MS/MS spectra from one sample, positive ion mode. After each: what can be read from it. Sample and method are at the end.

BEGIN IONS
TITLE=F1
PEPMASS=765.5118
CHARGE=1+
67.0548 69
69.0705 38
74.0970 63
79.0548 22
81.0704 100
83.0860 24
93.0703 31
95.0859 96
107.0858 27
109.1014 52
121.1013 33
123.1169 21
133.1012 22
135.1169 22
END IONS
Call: Low-mass fragments fit 109.1014 C8H13+, 107.0858 C8H11+, 95.0859 C7H11+, 93.0703 C7H9+, 83.0860 C6H11+, 81.0704 C6H9+, 79.0548 C6H7+, 74.0970 C4H12N+. Retention 10.3 min.

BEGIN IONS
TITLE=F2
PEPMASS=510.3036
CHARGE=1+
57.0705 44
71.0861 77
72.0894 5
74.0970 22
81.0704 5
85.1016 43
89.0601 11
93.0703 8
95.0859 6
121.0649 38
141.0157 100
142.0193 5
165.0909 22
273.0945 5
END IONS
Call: Low-mass fragments fit 121.0649 C8H9O+, 95.0859 C7H11+, 93.0703 C7H9+, 89.0601 C4H9O2+, 85.1016 C6H13+, 74.0970 C4H12N+, 71.0861 C5H11+. Retention 10.3 min.

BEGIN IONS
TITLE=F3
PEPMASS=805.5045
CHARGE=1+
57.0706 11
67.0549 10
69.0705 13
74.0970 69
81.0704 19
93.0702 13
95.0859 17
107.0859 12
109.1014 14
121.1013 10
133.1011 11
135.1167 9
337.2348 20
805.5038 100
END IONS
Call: Low-mass fragments fit 109.1014 C8H13+, 107.0859 C8H11+, 95.0859 C7H11+, 93.0702 C7H9+, 81.0704 C6H9+, 74.0970 C4H12N+. Retention 10.3 min.

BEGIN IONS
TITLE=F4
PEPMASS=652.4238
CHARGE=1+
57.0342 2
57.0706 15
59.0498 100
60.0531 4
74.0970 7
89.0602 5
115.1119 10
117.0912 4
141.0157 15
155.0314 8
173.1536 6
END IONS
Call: Low-mass fragments fit 173.1536 C10H21O2+, 115.1119 C7H15O+. Retention 10.3 min.

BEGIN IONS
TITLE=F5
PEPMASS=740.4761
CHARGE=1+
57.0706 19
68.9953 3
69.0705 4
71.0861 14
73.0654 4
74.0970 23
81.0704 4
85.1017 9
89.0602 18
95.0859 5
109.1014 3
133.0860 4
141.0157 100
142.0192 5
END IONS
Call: Low-mass fragments fit 95.0859 C7H11+, 89.0602 C4H9O2+, 85.1017 C6H13+. Commonly read as 89.0602 (polyethylene glycol unit), though other structures fit. Retention 10.3 min.

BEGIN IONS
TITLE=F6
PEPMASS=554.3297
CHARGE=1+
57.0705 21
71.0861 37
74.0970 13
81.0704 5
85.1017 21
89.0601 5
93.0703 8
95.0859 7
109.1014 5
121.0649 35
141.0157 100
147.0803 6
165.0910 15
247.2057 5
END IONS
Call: Low-mass fragments fit 121.0649 C8H9O+, 95.0859 C7H11+, 93.0703 C7H9+, 89.0601 C4H9O2+, 85.1017 C6H13+, 74.0970 C4H12N+. Candidate ion formulas, none certain: C27H49NNaO9+, score 0.18. Retention 10.3 min.

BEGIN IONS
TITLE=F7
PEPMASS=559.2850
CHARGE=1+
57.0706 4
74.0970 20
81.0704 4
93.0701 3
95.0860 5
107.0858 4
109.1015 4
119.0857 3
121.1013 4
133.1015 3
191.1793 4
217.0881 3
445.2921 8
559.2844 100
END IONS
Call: Low-mass fragments fit 119.0857 C9H11+, 109.1015 C8H13+, 107.0858 C8H11+, 95.0860 C7H11+, 93.0701 C7H9+, 81.0704 C6H9+, 74.0970 C4H12N+. Retention 10.3 min.

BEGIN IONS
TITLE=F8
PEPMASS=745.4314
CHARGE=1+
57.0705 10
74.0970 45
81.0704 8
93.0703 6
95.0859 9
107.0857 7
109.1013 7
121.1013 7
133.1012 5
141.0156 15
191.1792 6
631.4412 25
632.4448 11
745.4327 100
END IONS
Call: Low-mass fragments fit 109.1013 C8H13+, 107.0857 C8H11+, 95.0859 C7H11+, 93.0703 C7H9+, 81.0704 C6H9+, 74.0970 C4H12N+. Retention 10.3 min.

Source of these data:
Source given for the study: environmental samples
Acquired on: Q Exactive HF
Study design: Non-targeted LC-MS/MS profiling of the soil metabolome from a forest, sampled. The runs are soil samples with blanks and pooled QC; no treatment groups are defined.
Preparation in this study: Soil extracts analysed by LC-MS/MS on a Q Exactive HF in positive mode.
Setting: forest
Method: positive mode LC-MS/MS, Q Exactive HF
Material: forest soil
Data set: Tuebingen Forest Soil Meta-Metabolome
MassIVE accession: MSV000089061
